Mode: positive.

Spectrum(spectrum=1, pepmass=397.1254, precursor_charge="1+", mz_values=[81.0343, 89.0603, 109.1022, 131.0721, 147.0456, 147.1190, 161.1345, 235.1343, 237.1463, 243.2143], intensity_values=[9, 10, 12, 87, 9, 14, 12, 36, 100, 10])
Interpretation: Fragments with one fitting formula: 89.0603 C4H9O2+, 81.0343 C5H5O+. tR 199 s.

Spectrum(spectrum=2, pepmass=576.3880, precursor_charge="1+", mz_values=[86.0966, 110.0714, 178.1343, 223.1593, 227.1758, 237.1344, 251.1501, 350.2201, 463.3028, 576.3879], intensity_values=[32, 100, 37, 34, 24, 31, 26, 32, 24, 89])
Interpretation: Fragments with one fitting formula: 110.0714 C5H8N3+, 86.0966 C5H12N+. tR 222 s.

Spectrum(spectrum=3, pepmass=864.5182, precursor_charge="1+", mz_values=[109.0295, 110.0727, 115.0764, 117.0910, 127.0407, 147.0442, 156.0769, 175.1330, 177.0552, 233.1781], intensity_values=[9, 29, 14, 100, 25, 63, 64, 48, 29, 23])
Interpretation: Fragments with one fitting formula: 156.0769 C6H10N3O2+, 117.0910 C6H13O2+. tR 225 s.

Spectrum(spectrum=4, pepmass=590.4059, precursor_charge="1+", mz_values=[86.0975, 110.0727, 178.1362, 199.1807, 223.1590, 251.1504, 346.2240, 364.2421, 477.3287, 590.4039], intensity_values=[41, 100, 31, 44, 35, 51, 41, 31, 32, 72], ann=["", "", "C12H18O+•", "C11H23N2O+", "", "C12H19N4O2+", "C18H28N5O2+", "", "C25H43N5O4+•", "C30H52N7O5+ (precursor)"])
Interpretation: C30H52N7O5+; most likely C30H51N7O5 as [M+H]+. No structure assigned. Confidence 0.82. tR 230 s.

Spectrum(spectrum=5, pepmass=438.2338, precursor_charge="1+", mz_values=[85.0285, 87.0087, 97.0286, 99.0450, 105.0183, 108.0450, 109.0295, 127.0391, 145.0516, 159.0309], intensity_values=[88, 27, 63, 11, 62, 21, 41, 100, 59, 39], ann=["C4H5O2+", "C3H3O3+", "C5H5O2+", "C5H7O2+", "C3H5O4+", "", "", "C6H7O3+", "", "C9H5NO2+•"])
Interpretation: Best ion formula, uncertain: C19H36NO10+. Confidence 0.75. tR 247 s.

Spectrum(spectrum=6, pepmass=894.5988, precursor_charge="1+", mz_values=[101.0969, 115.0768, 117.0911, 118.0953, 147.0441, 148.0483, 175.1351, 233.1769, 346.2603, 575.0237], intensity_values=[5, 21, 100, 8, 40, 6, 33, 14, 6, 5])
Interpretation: Fragments with one fitting formula: 117.0911 C6H13O2+, 101.0969 C6H13O+. tR 253 s.

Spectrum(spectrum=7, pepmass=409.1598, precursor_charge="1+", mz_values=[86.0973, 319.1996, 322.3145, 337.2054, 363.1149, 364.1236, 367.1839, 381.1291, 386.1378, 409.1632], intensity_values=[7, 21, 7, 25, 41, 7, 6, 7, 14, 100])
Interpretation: Precursor loses C2H4 to 381.1291. Fragments with one fitting formula: 86.0973 C5H12N+. tR 254 s.

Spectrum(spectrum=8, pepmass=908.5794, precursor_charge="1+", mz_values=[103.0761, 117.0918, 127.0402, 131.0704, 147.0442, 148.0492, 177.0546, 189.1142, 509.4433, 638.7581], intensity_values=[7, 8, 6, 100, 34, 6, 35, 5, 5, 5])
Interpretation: Fragments with one fitting formula: 131.0704 C6H11O3+, 117.0918 C6H13O2+, 103.0761 C5H11O2+. tR 257 s.

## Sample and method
Source: Zea mays with Bacillus subtilis
Mass spectrometer: Q-Exactive
Preparation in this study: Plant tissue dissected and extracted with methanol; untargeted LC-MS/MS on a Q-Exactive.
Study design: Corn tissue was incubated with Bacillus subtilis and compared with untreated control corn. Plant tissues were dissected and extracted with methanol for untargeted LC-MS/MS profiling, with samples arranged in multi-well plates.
Extract: methanol
Treatment: Bacillus subtilis inoculation
Material: corn plant tissue
Title: Corn-Bacillus Interaction V
